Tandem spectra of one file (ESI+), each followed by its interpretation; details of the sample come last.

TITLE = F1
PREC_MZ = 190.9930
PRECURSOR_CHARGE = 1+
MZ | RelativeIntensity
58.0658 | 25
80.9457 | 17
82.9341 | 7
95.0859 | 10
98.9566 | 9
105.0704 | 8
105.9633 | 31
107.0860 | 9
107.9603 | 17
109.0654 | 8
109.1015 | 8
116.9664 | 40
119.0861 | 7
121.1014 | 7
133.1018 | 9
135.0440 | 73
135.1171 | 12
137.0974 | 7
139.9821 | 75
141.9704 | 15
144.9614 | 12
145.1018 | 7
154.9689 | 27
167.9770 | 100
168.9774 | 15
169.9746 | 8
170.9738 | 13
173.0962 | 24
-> Reads as inorganic or metal-containing ion. Eluted at 6.6 min.

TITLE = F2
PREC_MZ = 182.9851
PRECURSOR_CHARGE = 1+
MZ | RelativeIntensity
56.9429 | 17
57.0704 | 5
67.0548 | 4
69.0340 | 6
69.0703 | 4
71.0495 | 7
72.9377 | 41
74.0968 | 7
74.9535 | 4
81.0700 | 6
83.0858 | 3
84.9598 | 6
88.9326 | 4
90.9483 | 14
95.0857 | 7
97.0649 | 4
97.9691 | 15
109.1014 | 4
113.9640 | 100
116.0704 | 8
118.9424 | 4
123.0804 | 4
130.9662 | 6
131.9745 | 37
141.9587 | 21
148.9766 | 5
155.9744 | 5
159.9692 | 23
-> Reads as inorganic or metal-containing ion. Eluted at 6.6 min.

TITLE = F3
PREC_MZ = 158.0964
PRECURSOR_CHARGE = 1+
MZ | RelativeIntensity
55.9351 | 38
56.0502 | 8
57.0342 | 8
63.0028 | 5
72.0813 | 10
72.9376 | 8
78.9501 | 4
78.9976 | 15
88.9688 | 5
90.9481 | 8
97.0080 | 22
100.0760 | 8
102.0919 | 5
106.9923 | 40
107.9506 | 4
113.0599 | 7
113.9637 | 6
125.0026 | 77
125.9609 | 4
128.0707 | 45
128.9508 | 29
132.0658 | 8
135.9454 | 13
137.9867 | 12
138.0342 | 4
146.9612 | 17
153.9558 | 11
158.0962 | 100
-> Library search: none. No formula scored well. Eluted at 6.6 min.

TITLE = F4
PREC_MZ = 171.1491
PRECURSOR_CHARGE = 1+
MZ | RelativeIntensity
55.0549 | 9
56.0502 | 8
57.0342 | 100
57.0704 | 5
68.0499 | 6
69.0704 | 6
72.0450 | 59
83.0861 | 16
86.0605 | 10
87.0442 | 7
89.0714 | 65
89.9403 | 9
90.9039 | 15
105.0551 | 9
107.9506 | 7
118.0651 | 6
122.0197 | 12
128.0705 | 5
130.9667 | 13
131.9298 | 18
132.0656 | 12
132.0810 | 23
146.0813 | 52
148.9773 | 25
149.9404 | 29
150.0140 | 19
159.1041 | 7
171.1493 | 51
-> Likely formula C9H18N2O ([M+H]+, ion C9H19N2O+). Eluted at 6.7 min.

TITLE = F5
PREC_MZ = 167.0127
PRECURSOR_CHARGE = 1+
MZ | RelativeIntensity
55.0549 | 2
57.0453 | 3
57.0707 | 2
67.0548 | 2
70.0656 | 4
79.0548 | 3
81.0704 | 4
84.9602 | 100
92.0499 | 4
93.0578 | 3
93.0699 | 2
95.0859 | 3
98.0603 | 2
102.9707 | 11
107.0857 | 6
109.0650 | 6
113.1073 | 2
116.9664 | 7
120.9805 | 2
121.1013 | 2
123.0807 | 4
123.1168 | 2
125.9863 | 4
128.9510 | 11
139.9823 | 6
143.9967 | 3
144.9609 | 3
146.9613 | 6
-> Reads as inorganic or metal-containing ion. This scan alone may not settle the call. Eluted at 6.7 min.

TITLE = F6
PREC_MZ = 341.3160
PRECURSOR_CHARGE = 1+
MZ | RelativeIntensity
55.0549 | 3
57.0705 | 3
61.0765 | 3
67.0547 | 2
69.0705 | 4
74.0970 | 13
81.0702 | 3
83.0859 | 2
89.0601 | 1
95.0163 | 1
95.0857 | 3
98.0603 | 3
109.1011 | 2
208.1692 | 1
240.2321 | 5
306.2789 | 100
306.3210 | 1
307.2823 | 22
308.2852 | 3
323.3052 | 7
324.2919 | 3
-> The ion is C20H41N2O2+. Eluted at 6.7 min.

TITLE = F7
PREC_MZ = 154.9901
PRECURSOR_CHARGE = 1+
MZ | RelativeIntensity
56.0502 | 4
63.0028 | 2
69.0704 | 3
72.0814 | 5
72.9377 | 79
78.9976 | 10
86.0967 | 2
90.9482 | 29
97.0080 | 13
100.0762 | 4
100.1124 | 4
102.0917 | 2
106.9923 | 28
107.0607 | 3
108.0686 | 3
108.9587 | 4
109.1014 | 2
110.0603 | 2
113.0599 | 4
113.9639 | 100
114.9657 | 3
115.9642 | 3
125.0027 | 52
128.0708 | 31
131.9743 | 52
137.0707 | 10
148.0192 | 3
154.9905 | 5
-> Reads as iron adduct ion (FeC4H7N2O+). Eluted at 6.7 min.

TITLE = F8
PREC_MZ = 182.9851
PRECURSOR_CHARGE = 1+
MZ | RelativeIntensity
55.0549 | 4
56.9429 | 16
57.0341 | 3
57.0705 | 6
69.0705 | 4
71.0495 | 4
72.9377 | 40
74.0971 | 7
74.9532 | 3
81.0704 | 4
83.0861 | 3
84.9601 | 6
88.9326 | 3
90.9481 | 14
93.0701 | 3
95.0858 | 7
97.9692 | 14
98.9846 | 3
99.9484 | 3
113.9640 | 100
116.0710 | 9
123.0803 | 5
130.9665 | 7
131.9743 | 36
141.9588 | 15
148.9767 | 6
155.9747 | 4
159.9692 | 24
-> Reads as inorganic or metal-containing ion. Eluted at 6.7 min.

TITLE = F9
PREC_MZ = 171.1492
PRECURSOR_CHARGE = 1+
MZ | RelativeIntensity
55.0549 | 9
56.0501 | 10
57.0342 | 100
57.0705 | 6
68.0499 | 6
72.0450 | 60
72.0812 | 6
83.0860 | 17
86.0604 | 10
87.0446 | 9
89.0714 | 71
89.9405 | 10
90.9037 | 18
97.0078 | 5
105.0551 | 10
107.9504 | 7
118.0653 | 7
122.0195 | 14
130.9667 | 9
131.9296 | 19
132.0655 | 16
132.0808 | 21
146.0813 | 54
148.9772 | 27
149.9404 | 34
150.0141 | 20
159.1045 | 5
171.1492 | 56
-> Likely formula C9H18N2O ([M+H]+, ion C9H19N2O+). Eluted at 6.7 min.

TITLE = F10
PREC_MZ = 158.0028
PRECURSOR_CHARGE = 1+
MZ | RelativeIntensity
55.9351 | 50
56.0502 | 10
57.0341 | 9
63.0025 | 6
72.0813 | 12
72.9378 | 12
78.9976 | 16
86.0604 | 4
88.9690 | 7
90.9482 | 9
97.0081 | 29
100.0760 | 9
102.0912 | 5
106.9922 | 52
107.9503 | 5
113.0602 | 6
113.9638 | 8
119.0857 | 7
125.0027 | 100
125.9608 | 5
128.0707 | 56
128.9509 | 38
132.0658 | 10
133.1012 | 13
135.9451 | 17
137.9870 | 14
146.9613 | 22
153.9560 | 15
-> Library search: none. No formula scored well. Eluted at 6.7 min.

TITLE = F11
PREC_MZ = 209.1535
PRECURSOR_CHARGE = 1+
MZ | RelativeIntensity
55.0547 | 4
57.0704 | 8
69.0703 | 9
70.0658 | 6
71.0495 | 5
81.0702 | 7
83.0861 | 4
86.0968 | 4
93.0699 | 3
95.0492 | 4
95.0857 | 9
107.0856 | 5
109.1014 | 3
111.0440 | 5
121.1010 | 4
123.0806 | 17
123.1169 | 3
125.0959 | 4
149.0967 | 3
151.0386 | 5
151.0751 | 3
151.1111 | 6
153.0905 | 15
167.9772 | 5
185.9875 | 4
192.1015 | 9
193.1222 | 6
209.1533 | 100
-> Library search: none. No formula scored well. Neutral losses: C4H8 to 153.0905. Fragments with one fitting formula: 123.0806 C8H11O+, 95.0857 C7H11+, 81.0702 C6H9+, 69.0703 C5H9+, 57.0704 C4H9+. Eluted at 6.8 min.

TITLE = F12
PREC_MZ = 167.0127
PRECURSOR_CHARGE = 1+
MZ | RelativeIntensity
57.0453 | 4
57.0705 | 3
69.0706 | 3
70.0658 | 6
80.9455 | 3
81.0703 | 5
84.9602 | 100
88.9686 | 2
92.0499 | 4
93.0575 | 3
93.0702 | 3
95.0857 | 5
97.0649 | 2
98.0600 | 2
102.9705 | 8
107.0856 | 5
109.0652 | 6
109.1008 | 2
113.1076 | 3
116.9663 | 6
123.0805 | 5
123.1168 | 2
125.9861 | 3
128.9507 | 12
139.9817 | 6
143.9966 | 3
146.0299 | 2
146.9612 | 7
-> Reads as inorganic or metal-containing ion. This scan alone may not settle the call. Eluted at 6.8 min.

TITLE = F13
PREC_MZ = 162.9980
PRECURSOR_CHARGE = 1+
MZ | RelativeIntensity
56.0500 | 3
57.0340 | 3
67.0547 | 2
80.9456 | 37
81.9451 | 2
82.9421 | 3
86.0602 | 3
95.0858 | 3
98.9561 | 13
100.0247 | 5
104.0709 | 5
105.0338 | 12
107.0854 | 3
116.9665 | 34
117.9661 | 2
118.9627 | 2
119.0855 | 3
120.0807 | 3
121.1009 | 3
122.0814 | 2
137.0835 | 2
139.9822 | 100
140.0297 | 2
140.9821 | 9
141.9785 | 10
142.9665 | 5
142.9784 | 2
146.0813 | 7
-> Reads as inorganic or metal-containing ion. Eluted at 6.8 min.

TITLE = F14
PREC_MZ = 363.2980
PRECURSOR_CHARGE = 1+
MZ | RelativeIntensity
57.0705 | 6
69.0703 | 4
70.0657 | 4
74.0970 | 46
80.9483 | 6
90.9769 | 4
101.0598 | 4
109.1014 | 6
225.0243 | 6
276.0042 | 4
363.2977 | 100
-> Tentatively the lipid FA 18:1;O amide of ethylenediamine (C20H40N2O2, [M+Na]+). Another ion of the same compound would help confirm this. Eluted at 6.8 min.

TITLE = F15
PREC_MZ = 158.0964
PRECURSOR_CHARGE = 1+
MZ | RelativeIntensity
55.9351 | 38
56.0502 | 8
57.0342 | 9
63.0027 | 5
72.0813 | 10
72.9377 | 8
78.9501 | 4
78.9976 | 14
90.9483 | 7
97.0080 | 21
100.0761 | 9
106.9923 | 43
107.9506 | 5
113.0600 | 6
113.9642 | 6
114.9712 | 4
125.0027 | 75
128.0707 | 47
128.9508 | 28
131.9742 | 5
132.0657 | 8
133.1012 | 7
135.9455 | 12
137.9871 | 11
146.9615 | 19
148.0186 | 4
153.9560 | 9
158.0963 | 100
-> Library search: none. No formula scored well. Eluted at 6.8 min.

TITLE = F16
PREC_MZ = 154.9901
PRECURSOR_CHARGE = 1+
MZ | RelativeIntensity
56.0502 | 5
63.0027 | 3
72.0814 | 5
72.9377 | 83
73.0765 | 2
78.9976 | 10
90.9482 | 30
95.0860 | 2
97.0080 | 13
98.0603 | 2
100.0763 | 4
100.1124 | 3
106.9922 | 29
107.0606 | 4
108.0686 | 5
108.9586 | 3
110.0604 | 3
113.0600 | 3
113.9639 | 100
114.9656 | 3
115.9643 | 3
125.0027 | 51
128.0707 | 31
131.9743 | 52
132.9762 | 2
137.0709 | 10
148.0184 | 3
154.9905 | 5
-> Reads as iron adduct ion (FeC4H7N2O+). Eluted at 6.8 min.

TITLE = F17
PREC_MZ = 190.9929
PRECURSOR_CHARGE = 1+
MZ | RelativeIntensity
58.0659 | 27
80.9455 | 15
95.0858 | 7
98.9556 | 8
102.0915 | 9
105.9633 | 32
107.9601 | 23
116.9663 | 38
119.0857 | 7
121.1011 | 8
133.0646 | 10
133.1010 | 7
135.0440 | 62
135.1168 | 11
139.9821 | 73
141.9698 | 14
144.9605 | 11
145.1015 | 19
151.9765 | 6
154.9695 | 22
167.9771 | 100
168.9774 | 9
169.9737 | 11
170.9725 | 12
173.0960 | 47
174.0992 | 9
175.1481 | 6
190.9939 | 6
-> Reads as inorganic or metal-containing ion. Eluted at 6.8 min.

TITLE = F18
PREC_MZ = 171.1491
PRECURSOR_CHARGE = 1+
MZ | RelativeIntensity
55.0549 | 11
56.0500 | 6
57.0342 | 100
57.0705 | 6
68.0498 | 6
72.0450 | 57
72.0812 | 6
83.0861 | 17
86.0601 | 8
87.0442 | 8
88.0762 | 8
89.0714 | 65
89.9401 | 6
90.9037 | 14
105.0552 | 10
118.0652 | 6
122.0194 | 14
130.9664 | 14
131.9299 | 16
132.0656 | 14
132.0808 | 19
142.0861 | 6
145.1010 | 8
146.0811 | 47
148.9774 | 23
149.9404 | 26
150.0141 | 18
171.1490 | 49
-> Likely formula C9H18N2O ([M+H]+, ion C9H19N2O+). Eluted at 6.9 min.

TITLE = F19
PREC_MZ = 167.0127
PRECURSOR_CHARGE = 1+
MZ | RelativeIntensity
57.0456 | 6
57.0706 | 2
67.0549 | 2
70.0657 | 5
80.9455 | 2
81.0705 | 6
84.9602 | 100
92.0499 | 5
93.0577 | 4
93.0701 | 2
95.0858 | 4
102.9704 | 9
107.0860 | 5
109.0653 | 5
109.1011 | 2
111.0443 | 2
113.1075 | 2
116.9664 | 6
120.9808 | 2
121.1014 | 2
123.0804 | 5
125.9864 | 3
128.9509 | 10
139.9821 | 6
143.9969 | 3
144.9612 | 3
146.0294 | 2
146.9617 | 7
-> Reads as inorganic or metal-containing ion. This scan alone may not settle the call. Eluted at 6.9 min.

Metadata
Source given for the study: environmental samples
Acquired on: Q Exactive HF
Preparation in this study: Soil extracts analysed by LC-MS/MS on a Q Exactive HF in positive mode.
Method: positive mode LC-MS/MS, Q Exactive HF
Material: forest soil
Setting: forest
Study: Tuebingen Forest Soil Meta-Metabolome
Keywords: Soil, Meta-Metabolome
